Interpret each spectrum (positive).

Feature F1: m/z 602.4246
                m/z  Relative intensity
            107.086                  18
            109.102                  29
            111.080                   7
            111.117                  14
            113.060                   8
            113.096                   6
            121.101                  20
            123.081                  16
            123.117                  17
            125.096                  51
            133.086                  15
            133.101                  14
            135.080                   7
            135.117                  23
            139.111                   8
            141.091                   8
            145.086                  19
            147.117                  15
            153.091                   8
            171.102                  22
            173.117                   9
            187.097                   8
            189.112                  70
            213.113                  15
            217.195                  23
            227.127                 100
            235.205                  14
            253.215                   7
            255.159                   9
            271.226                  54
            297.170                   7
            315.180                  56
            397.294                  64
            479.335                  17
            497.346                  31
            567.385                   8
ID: By mass alone: 173.117 C9H17O3+, 171.102 C9H15O3+, 147.117 C11H15+, 145.086 C7H13O3+, 141.091 C8H13O2+, 135.117 C10H15+, 135.080 C9H11O+, 133.101 C10H13+, 133.086 C6H13O3+, 125.096 C8H13O+, 123.117 C9H15+, 123.081 C8H11O+, 113.096 C7H13O+, 113.060 C6H9O2+, 111.117 C8H15+, 111.080 C7H11O+, 109.102 C8H13+, 107.086 C8H11+. tR 6.7 min.

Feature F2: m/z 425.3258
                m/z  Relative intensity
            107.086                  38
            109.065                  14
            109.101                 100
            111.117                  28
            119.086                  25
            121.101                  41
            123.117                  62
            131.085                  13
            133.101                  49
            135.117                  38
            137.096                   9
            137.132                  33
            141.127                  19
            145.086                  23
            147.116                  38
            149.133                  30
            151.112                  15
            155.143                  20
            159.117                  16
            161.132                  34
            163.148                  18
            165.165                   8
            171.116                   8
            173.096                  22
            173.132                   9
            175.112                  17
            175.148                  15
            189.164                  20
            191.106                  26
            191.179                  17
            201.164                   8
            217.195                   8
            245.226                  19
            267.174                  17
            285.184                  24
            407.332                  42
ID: By mass alone: 173.132 C13H17+, 163.148 C12H19+, 161.132 C12H17+, 159.117 C12H15+, 155.143 C10H19O+, 151.112 C10H15O+, 149.133 C11H17+, 147.116 C11H15+, 145.086 C7H13O3+, 141.127 C9H17O+, 137.132 C10H17+, 137.096 C9H13O+, 135.117 C10H15+, 133.101 C10H13+, 123.117 C9H15+, 119.086 C9H11+, 111.117 C8H15+, 109.101 C8H13+, 107.086 C8H11+. tR 6.7 min.

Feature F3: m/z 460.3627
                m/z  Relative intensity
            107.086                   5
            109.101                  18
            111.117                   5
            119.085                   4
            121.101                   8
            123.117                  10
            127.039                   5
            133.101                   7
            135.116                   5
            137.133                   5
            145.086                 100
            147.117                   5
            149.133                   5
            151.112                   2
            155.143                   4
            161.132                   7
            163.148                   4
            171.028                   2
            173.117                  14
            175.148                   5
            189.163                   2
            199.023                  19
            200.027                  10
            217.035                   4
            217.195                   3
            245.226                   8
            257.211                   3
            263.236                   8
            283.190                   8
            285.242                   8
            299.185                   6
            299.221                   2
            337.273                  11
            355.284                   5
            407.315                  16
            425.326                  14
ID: By mass alone: 173.117 C9H17O3+, 161.132 C12H17+, 147.117 C11H15+, 145.086 C7H13O3+, 137.133 C10H17+, 133.101 C10H13+, 123.117 C9H15+, 109.101 C8H13+. tR 6.7 min.

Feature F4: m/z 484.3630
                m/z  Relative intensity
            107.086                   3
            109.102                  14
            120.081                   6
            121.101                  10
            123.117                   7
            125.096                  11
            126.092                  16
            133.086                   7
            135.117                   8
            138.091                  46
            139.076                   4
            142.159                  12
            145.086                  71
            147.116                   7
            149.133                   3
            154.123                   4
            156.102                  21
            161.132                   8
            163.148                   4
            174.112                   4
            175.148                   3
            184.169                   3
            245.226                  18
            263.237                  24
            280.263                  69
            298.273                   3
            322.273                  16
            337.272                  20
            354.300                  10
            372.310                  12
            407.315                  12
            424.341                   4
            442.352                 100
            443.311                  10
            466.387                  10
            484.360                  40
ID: By mass alone: 161.132 C12H17+, 156.102 C8H14NO2+, 147.116 C11H15+, 145.086 C7H13O3+, 142.159 C9H20N+, 138.091 C8H12NO+, 135.117 C10H15+, 133.086 C6H13O3+, 126.092 C7H12NO+, 125.096 C8H13O+, 123.117 C9H15+, 120.081 C8H10N+, 109.102 C8H13+. tR 6.8 min.

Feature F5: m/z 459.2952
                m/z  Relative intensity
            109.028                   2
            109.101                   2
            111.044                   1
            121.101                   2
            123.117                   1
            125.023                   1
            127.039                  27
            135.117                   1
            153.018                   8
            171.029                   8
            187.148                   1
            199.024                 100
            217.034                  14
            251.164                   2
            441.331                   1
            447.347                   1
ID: By mass alone: 171.029 C7H7O5+, 127.039 C6H7O3+. tR 6.8 min.

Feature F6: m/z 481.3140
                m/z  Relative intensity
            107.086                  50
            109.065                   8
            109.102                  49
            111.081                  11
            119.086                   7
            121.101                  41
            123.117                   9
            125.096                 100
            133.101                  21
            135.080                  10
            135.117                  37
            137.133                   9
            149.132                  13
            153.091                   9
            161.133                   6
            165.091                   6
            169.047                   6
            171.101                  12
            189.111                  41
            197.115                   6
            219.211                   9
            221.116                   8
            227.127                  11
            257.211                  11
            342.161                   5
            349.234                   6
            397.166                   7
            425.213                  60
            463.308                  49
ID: By mass alone: 171.101 C9H15O3+, 165.091 C10H13O2+, 153.091 C9H13O2+, 149.132 C11H17+, 137.133 C10H17+, 135.117 C10H15+, 135.080 C9H11O+, 133.101 C10H13+, 125.096 C8H13O+, 123.117 C9H15+, 119.086 C9H11+, 111.081 C7H11O+, 109.102 C8H13+, 109.065 C7H9O+, 107.086 C8H11+. tR 6.8 min.

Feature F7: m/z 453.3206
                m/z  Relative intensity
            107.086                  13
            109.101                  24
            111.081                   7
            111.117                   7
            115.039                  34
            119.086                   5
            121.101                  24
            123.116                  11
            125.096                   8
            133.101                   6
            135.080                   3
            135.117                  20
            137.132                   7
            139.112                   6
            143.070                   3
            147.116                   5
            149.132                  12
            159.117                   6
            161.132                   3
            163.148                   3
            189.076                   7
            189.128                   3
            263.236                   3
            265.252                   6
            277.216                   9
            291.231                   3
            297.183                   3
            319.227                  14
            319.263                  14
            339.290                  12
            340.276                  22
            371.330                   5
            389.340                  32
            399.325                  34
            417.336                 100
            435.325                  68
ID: By mass alone: 159.117 C12H15+, 149.132 C11H17+, 147.116 C11H15+, 139.112 C9H15O+, 137.132 C10H17+, 135.117 C10H15+, 133.101 C10H13+, 125.096 C8H13O+, 123.116 C9H15+, 119.086 C9H11+, 115.039 C5H7O3+, 111.117 C8H15+, 111.081 C7H11O+, 109.101 C8H13+, 107.086 C8H11+. tR 6.8 min.

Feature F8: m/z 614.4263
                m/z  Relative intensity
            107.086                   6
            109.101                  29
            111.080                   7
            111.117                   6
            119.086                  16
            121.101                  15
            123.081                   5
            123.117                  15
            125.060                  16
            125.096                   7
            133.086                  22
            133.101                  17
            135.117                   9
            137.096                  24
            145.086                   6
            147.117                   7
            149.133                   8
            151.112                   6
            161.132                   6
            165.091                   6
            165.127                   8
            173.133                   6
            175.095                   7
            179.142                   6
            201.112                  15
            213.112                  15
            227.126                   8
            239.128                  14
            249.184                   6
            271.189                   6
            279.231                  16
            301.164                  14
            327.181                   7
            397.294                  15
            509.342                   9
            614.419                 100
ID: By mass alone: 173.133 C13H17+, 161.132 C12H17+, 151.112 C10H15O+, 149.133 C11H17+, 147.117 C11H15+, 145.086 C7H13O3+, 137.096 C9H13O+, 135.117 C10H15+, 133.101 C10H13+, 133.086 C6H13O3+, 125.096 C8H13O+, 125.060 C7H9O2+, 123.117 C9H15+, 123.081 C8H11O+, 119.086 C9H11+, 111.117 C8H15+, 111.080 C7H11O+, 109.101 C8H13+, 107.086 C8H11+. tR 6.8 min.

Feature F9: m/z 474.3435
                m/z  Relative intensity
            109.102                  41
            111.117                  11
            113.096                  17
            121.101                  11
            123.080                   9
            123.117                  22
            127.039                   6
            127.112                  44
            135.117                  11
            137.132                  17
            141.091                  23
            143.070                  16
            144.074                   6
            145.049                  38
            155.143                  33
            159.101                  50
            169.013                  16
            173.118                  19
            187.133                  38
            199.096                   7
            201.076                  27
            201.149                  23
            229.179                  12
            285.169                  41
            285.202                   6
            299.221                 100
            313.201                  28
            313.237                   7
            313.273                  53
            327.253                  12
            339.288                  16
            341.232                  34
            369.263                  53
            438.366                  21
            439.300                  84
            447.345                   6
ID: By mass alone: 159.101 C8H15O3+, 155.143 C10H19O+, 143.070 C7H11O3+, 141.091 C8H13O2+, 137.132 C10H17+, 135.117 C10H15+, 127.112 C8H15O+, 127.039 C6H7O3+, 123.117 C9H15+, 123.080 C8H11O+, 113.096 C7H13O+, 111.117 C8H15+, 109.102 C8H13+. tR 6.8 min.

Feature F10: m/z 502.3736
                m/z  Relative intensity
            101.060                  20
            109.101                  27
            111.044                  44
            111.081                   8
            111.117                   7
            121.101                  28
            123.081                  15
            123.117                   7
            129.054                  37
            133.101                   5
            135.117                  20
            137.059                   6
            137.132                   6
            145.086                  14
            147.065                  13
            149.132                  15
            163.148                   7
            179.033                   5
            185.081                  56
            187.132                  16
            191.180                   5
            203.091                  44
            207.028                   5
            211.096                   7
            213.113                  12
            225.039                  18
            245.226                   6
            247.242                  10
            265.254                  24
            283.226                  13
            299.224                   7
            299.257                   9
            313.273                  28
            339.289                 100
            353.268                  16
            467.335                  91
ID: By mass alone: 163.148 C12H19+, 149.132 C11H17+, 147.065 C6H11O4+, 145.086 C7H13O3+, 135.117 C10H15+, 133.101 C10H13+, 129.054 C6H9O3+, 123.117 C9H15+, 123.081 C8H11O+, 111.117 C8H15+, 111.044 C6H7O2+, 109.101 C8H13+, 101.060 C5H9O2+. tR 6.9 min.

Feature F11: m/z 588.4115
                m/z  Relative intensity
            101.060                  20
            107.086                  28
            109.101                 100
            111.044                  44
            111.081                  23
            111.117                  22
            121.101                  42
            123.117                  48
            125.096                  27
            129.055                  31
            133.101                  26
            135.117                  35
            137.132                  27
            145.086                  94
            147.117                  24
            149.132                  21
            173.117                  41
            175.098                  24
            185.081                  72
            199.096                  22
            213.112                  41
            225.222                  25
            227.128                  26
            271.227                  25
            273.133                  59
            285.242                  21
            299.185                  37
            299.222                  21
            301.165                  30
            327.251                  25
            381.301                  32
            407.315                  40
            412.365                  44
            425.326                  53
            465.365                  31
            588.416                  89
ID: By mass alone: 173.117 C9H17O3+, 149.132 C11H17+, 147.117 C11H15+, 145.086 C7H13O3+, 137.132 C10H17+, 135.117 C10H15+, 133.101 C10H13+, 129.055 C6H9O3+, 125.096 C8H13O+, 123.117 C9H15+, 111.117 C8H15+, 111.081 C7H11O+, 111.044 C6H7O2+, 109.101 C8H13+, 107.086 C8H11+, 101.060 C5H9O2+. tR 6.9 min.

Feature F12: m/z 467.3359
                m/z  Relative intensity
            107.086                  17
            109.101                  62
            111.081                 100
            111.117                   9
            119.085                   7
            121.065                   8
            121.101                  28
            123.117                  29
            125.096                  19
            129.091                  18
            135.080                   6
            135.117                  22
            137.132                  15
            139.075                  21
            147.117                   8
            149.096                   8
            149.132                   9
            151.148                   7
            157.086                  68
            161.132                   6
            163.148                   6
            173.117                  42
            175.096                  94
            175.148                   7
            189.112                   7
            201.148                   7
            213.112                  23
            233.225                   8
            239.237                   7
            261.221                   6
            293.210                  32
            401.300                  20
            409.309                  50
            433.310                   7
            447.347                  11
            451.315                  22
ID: By mass alone: 173.117 C9H17O3+, 163.148 C12H19+, 161.132 C12H17+, 157.086 C8H13O3+, 151.148 C11H19+, 149.132 C11H17+, 149.096 C10H13O+, 147.117 C11H15+, 137.132 C10H17+, 135.117 C10H15+, 135.080 C9H11O+, 129.091 C7H13O2+, 125.096 C8H13O+, 123.117 C9H15+, 121.065 C8H9O+, 119.085 C9H11+, 111.117 C8H15+, 111.081 C7H11O+, 109.101 C8H13+, 107.086 C8H11+. tR 6.9 min.

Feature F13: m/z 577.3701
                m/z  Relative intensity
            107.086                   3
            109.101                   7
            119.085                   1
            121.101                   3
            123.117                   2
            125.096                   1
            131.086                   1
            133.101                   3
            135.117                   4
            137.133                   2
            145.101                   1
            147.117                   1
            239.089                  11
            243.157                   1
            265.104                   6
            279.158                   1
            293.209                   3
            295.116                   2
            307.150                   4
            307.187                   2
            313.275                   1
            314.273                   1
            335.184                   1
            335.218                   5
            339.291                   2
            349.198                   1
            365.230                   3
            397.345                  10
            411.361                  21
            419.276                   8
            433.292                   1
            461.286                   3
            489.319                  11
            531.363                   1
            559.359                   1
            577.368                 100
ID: By mass alone: 147.117 C11H15+, 145.101 C11H13+, 137.133 C10H17+, 135.117 C10H15+, 133.101 C10H13+, 125.096 C8H13O+, 123.117 C9H15+, 119.085 C9H11+, 109.101 C8H13+, 107.086 C8H11+. tR 6.9 min.

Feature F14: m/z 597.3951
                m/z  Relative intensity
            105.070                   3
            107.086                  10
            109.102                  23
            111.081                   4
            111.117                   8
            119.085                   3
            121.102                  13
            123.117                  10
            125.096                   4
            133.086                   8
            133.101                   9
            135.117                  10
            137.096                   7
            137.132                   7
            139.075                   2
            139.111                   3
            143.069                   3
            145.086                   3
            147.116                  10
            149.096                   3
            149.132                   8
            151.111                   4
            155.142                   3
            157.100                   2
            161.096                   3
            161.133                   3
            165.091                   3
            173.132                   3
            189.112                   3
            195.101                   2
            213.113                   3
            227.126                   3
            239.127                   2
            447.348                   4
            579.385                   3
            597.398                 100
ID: By mass alone: 173.132 C13H17+, 161.133 C12H17+, 161.096 C11H13O+, 155.142 C10H19O+, 151.111 C10H15O+, 149.132 C11H17+, 149.096 C10H13O+, 147.116 C11H15+, 145.086 C7H13O3+, 139.111 C9H15O+, 137.132 C10H17+, 137.096 C9H13O+, 135.117 C10H15+, 133.101 C10H13+, 133.086 C6H13O3+, 125.096 C8H13O+, 123.117 C9H15+, 119.085 C9H11+, 111.117 C8H15+, 111.081 C7H11O+, 109.102 C8H13+, 107.086 C8H11+. tR 6.9 min.

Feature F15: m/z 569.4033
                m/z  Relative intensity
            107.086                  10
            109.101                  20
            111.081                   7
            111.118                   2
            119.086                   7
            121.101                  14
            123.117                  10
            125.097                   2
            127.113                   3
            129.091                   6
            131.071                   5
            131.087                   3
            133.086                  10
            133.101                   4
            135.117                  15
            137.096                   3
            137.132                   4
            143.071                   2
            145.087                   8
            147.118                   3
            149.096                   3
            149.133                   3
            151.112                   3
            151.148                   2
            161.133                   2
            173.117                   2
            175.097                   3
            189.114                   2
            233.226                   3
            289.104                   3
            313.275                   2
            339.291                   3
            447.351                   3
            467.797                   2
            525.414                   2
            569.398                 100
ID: By mass alone: 173.117 C9H17O3+, 151.148 C11H19+, 151.112 C10H15O+, 149.133 C11H17+, 149.096 C10H13O+, 137.132 C10H17+, 137.096 C9H13O+, 135.117 C10H15+, 133.101 C10H13+, 133.086 C6H13O3+, 131.071 C6H11O3+, 129.091 C7H13O2+, 123.117 C9H15+, 119.086 C9H11+, 109.101 C8H13+. tR 6.9 min.

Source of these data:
Listed for the study as a whole: Homo sapiens, Felis catus
Acquired on: qExactive
Study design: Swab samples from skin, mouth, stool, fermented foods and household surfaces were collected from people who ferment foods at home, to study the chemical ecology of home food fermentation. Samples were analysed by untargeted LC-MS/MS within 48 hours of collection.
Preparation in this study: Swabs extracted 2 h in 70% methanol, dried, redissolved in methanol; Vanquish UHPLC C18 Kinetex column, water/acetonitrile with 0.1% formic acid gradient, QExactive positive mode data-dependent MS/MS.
Extract: 70% methanol swab extract
Method: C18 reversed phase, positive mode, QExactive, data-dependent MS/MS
Title: Fermentation Festival Samples GNPS
MassIVE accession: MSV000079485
